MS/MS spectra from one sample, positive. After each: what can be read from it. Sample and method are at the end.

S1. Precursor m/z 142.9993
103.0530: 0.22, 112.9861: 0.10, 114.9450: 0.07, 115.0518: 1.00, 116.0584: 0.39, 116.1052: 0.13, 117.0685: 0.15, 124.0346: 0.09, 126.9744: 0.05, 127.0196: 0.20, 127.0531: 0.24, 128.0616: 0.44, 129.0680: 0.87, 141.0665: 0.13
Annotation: No annotation. It comes off at 5.6 min. CE 9.

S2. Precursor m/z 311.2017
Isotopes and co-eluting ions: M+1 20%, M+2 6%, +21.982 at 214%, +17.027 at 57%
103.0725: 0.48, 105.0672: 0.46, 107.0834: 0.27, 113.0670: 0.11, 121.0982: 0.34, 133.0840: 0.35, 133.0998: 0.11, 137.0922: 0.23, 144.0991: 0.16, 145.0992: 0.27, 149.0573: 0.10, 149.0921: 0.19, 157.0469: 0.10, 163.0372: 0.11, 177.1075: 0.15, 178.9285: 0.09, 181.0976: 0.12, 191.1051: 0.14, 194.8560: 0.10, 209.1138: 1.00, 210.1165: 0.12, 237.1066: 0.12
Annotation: Best ion formula, uncertain: C17H28NO4+. The selected precursor is its M+1 isotope peak. It comes off at 5.5 min. CE 22.

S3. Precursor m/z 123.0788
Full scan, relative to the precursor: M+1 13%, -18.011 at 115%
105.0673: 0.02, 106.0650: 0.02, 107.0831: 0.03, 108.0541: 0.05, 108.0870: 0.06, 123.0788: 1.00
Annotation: Composition C8H11O+; not identified further. This scan alone may not settle the call. It comes off at 5.4 min. CE 7.

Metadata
Organism or sample type: Homo sapiens
Acquired on: Agilent 6550 QTOF
Method: RPLC positive mode
Material: follicular fluid
Sample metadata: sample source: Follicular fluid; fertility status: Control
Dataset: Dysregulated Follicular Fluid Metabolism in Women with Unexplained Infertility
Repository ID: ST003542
